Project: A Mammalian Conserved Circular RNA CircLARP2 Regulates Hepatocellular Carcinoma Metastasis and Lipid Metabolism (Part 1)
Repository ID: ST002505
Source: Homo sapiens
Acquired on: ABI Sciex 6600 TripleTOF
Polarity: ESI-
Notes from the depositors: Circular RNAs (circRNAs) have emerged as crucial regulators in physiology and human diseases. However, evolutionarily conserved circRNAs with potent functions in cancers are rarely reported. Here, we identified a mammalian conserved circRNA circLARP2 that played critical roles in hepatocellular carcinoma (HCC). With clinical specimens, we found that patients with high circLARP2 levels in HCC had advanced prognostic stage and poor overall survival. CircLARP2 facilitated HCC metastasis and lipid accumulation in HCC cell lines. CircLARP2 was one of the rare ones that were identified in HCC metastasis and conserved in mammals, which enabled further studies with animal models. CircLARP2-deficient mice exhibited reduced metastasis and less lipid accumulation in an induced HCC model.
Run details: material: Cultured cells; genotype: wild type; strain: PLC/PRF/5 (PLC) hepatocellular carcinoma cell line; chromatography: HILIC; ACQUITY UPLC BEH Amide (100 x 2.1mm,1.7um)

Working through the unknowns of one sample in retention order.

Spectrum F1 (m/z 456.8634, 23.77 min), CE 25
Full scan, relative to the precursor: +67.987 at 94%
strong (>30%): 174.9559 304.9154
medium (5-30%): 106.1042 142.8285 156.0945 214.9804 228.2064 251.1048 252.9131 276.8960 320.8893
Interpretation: Reads as inorganic or metal-containing ion.

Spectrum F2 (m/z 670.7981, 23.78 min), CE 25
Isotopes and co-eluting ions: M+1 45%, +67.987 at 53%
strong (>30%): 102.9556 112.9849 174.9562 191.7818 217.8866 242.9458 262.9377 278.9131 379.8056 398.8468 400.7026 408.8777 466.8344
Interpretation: Reads as inorganic or metal-containing ion.

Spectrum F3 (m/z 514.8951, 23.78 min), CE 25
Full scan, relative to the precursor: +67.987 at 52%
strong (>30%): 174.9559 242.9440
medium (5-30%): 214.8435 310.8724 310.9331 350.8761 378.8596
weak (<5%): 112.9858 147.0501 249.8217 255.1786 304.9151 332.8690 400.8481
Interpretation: Reads as inorganic or metal-containing ion.

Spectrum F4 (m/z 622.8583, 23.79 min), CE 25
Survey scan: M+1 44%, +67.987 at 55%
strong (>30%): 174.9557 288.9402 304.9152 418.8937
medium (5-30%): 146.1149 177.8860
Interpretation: Reads as inorganic or metal-containing ion.

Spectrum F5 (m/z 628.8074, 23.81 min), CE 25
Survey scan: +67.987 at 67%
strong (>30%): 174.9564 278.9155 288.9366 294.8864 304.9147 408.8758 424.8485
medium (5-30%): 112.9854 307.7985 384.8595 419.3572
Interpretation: Reads as inorganic or metal-containing ion.

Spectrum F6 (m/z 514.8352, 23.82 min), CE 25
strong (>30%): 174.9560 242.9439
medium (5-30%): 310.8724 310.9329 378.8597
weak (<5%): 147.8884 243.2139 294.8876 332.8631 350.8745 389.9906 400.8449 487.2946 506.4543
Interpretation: Reads as inorganic or metal-containing ion. The spectrum may be mixed.

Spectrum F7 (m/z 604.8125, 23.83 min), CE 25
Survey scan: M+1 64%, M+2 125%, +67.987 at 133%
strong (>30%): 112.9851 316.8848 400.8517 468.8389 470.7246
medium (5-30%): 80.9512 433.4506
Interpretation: Reads as inorganic or metal-containing ion.

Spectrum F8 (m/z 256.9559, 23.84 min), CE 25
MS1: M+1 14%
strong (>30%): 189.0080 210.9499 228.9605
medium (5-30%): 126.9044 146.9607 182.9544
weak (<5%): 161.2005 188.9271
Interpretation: Reads as inorganic or metal-containing ion.

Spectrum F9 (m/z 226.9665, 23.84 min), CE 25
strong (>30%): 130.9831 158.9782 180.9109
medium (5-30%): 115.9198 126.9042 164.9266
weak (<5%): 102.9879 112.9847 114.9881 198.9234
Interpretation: Reads as inorganic or metal-containing ion. The spectrum may be mixed.

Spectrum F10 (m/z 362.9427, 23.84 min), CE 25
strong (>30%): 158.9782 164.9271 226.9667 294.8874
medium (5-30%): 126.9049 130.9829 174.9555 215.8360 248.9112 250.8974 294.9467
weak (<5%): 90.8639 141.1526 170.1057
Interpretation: Reads as inorganic or metal-containing ion. The spectrum may be mixed.

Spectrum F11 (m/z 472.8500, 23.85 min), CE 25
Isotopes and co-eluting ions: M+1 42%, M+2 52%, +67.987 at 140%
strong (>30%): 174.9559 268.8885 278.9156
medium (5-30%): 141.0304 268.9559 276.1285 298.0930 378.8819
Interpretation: Reads as inorganic or metal-containing ion.

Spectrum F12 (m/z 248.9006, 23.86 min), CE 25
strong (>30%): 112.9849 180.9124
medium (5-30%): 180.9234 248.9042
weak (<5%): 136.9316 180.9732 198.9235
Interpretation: Reads as inorganic or metal-containing ion. The spectrum may be mixed.

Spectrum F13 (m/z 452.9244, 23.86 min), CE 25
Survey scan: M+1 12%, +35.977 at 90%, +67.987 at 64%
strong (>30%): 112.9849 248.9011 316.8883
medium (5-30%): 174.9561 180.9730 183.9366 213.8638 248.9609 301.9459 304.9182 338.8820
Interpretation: Reads as inorganic or metal-containing ion.

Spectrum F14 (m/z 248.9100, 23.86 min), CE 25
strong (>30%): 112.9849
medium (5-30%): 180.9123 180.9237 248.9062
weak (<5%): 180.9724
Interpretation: Reads as inorganic or metal-containing ion. The spectrum may be mixed.

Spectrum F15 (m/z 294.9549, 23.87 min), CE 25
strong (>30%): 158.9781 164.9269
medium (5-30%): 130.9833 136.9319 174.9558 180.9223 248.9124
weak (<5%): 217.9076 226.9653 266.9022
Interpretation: Reads as inorganic or metal-containing ion. The spectrum may be mixed.

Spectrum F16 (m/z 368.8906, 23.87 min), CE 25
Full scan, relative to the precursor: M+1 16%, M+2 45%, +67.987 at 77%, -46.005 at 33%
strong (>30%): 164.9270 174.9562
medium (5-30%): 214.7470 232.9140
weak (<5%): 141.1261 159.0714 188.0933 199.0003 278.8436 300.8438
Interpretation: Reads as inorganic or metal-containing ion.

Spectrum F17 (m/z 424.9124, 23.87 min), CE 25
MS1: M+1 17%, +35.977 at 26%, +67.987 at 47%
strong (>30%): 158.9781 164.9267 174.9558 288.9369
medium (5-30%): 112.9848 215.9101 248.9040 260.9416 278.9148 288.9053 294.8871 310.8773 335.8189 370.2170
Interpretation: Reads as inorganic or metal-containing ion.

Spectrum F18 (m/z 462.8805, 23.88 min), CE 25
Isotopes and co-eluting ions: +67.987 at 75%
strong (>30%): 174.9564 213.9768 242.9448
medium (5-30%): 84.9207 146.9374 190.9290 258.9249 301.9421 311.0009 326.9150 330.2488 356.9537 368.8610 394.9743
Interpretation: Reads as inorganic or metal-containing ion.

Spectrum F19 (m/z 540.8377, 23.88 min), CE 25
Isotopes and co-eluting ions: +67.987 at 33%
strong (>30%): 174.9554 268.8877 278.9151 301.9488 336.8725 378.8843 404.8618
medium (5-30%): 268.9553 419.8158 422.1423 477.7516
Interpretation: Reads as inorganic or metal-containing ion.

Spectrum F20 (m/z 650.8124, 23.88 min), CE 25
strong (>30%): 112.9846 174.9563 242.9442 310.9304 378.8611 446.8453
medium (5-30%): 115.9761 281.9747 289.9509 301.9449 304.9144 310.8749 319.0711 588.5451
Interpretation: Reads as inorganic or metal-containing ion. The spectrum may be mixed.

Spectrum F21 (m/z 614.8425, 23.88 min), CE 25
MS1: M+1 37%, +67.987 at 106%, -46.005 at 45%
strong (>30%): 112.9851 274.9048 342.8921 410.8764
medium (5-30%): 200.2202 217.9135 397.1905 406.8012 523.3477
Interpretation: Reads as inorganic or metal-containing ion.

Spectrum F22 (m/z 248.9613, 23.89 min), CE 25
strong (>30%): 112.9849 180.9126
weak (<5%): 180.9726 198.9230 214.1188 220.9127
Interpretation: Reads as inorganic or metal-containing ion. This scan alone may not settle the call. The spectrum may be mixed.

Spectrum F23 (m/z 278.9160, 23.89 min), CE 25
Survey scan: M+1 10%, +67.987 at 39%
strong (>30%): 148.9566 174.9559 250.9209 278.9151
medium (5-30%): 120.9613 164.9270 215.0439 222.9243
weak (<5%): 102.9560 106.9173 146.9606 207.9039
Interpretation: Reads as inorganic or metal-containing ion.

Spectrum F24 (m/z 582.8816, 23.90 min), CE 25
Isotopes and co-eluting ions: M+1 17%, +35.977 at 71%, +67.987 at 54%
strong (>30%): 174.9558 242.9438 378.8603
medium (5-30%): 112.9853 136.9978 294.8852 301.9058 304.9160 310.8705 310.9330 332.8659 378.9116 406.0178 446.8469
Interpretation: Reads as inorganic or metal-containing ion.

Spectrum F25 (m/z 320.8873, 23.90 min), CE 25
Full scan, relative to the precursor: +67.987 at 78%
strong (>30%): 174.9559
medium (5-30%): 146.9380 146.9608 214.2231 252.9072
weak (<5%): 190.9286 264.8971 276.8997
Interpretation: Reads as inorganic or metal-containing ion.

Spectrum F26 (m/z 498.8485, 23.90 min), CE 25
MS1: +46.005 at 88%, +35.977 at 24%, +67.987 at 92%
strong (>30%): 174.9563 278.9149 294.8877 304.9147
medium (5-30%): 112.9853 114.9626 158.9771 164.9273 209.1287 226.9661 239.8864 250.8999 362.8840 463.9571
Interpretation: Reads as inorganic or metal-containing ion.

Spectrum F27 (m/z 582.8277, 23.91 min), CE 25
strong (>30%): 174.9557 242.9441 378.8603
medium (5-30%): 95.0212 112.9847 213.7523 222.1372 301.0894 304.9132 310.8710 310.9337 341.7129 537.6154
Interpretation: Reads as inorganic or metal-containing ion. The spectrum may be mixed.

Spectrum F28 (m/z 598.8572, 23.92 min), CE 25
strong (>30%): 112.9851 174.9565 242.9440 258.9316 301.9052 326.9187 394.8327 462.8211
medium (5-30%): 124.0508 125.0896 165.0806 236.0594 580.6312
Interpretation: Reads as inorganic or metal-containing ion.

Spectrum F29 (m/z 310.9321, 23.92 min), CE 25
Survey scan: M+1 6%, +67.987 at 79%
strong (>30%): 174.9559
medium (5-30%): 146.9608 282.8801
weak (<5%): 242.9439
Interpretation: Reads as inorganic or metal-containing ion.
